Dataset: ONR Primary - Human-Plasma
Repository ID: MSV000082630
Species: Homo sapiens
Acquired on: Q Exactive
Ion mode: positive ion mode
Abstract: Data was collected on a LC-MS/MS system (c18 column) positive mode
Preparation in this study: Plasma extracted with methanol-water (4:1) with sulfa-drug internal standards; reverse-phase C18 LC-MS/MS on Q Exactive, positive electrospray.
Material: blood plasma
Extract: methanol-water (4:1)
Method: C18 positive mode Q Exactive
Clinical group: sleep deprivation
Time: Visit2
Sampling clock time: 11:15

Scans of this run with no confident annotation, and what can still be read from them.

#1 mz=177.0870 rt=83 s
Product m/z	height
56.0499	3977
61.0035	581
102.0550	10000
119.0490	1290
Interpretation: Likely Ethylenediaminediacetic acid, O=C(O)CNCCNCC(=O)O (C6H12N2O4, [M+H]+).
Possible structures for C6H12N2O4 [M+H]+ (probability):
- Ethylenediaminediacetic acid, O=C(O)CNCCNCC(=O)O (82%)
- not listed (18%)
Peak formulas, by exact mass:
- 102.0550: C4H8NO2+ (*CCNCC(=O)O)
- 56.0499: C3H6N+ loss of C3H7NO4

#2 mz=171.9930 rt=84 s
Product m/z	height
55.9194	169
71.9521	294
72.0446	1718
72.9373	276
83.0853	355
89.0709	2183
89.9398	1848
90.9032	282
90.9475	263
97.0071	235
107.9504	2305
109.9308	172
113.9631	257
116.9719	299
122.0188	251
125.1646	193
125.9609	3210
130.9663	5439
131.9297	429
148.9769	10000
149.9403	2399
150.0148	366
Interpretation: Likely inorganic or metal-containing ion.

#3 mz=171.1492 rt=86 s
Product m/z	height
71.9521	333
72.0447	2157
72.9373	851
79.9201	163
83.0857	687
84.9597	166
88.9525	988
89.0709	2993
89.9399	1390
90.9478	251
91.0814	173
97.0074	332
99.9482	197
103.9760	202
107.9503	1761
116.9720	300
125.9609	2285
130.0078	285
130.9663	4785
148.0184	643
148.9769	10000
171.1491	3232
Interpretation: Best ion formula, uncertain: C9H19N2O+. Some main peaks are unassigned, so the spectrum may be mixed.

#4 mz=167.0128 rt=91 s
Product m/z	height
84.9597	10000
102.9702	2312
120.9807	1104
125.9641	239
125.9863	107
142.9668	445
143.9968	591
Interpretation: Probably not a sample metabolite as such: calcium adduct ion, CaC5H7N2O2+.

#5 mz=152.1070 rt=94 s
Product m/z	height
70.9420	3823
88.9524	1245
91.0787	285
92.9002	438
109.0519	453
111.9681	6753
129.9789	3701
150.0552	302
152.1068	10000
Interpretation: Likely inorganic or metal-containing ion.

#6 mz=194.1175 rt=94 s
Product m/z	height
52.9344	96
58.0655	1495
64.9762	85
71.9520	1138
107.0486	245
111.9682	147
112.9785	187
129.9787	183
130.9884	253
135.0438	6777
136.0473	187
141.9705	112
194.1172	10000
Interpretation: Tentatively (4-carboxyphenyl)methyl-trimethylazanium, C[N+](C)(C)Cc1ccc(C(=O)O)cc1 or a related isomer (C11H16NO2, [M]+).
Possible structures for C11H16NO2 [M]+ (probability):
- (4-carboxyphenyl)methyl-trimethylazanium, C[N+](C)(C)Cc1ccc(C(=O)O)cc1 (39%)
- (3-carboxyphenyl)methyl-trimethylazanium, C[N+](C)(C)Cc1cccc(C(=O)O)c1 (6%)
- not listed (55%)
Peak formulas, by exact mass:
- 194.1172: C11H16NO2+ (precursor)
- 135.0438: C8H7O2+ loss of C3H9N
- 58.0655: C3H8N+ loss of C8H8O2

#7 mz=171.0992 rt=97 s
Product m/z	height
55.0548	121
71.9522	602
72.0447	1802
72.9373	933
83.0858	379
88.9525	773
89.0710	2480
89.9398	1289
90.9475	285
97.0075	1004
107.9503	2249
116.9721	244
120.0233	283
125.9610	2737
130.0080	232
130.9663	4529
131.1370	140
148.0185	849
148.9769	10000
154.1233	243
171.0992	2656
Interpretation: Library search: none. No formula scored well.

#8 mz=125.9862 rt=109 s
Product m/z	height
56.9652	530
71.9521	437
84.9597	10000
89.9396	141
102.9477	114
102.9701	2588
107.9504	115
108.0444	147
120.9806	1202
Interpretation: Probably not a sample metabolite as such: calcium adduct ion, CaC3H4NO2+.

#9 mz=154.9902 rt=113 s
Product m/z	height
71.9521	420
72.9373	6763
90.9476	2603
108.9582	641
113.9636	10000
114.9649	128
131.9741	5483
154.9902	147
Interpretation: Likely inorganic or metal-containing ion.

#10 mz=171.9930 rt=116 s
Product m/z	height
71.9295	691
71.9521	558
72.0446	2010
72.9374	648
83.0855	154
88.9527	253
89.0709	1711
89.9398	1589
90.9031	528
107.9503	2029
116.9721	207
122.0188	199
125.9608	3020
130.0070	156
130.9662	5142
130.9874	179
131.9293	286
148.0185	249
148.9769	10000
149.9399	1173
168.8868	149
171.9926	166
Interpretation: Likely inorganic or metal-containing ion.

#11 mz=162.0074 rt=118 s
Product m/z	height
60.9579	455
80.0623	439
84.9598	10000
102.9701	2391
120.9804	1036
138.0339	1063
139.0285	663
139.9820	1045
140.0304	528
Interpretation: Likely inorganic or metal-containing ion.

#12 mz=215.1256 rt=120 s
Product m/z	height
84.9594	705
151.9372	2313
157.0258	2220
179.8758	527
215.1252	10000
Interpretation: Likely inorganic or metal-containing ion. A better scan would help confirm this.

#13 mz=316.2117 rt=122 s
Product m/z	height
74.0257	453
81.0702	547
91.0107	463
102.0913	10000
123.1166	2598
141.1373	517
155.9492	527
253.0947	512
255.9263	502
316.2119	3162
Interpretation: C16H30NO5+; most likely C16H29NO5 as [M+H]+. No structure assigned.
Possible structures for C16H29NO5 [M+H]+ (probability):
- COC(=O)CCC(=O)OCCN1C(C)(C)CC(O)CC1(C)C (11%)
- CC1(C)CC(OC(=O)CCCC(=O)O)CC(C)(C)N1CCO (in silico) (3%)
- COC(=O)CCC(=O)OC1CC(C)(C)N(CCO)C(C)(C)C1 (in silico) (3%)
- not listed (83%)
Peak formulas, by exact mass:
- 316.2119: C16H30NO5+ (precursor)
- 123.1166: C9H15+ loss of C7H15NO5
- 102.0913: C5H12NO+
- 81.0702: C6H9+

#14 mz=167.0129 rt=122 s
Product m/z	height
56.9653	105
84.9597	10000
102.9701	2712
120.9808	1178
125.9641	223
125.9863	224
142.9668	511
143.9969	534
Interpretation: Probably not a sample metabolite as such: calcium adduct ion, CaC5H7N2O2+.

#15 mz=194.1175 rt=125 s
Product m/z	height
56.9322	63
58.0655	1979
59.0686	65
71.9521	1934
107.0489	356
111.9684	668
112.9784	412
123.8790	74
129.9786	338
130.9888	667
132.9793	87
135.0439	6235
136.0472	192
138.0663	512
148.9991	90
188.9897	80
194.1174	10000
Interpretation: C11H16NO2+; most likely C11H16NO2 as [M]+. No structure assigned.
Possible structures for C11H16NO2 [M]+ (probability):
- (4-carboxyphenyl)methyl-trimethylazanium, C[N+](C)(C)Cc1ccc(C(=O)O)cc1 (48%)
- (3-carboxyphenyl)methyl-trimethylazanium, C[N+](C)(C)Cc1cccc(C(=O)O)c1 (3%)
- not listed (49%)
Peak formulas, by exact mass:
- 194.1174: C11H16NO2+ (precursor)
- 135.0439: C8H7O2+ loss of C3H9N
- 107.0489: C7H7O+ loss of C4H9NO
- 58.0655: C3H8N+ loss of C8H8O2

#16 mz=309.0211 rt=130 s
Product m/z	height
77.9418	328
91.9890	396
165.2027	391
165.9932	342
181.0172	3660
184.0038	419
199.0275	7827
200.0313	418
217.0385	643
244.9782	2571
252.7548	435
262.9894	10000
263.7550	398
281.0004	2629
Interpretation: Probably not a sample metabolite as such: calcium adduct ion, CaC11H13N2O4S+.

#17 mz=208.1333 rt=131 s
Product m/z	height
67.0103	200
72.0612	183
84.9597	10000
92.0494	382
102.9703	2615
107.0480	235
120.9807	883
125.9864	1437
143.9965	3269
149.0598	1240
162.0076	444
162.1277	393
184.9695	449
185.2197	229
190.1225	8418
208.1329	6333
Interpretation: Best ion formula, uncertain: C12H18NO2+. A better scan would help confirm this. Some main peaks are unassigned, so the spectrum may be mixed.

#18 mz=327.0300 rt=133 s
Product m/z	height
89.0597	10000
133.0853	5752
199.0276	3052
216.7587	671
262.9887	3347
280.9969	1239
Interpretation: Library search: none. No formula scored well. Low-mass fragments fit 89.0597 C4H9O2+. Possible markers: 89.0597 (polyethylene glycol unit).

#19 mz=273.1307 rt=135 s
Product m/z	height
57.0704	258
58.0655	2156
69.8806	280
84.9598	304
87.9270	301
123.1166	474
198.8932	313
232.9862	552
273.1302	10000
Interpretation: Likely inorganic or metal-containing ion. A better scan would help confirm this.

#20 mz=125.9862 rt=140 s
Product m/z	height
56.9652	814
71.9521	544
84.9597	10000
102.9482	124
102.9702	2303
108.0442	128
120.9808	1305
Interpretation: Probably not a sample metabolite as such: calcium adduct ion, CaC3H4NO2+.

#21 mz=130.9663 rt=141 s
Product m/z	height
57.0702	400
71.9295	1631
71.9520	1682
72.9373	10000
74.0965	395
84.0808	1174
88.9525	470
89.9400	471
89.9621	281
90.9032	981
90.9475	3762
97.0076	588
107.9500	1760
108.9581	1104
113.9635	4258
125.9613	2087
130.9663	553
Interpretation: Likely inorganic or metal-containing ion.

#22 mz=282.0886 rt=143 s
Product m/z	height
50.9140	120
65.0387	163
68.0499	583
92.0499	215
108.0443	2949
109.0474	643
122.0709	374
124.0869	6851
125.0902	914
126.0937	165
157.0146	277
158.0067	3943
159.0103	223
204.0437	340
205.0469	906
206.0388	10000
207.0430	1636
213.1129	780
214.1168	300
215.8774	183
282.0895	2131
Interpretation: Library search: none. No formula scored well. Low-mass fragments fit 124.0869 C6H10N3+, 108.0443 C6H6NO+, 68.0499 C4H6N+.
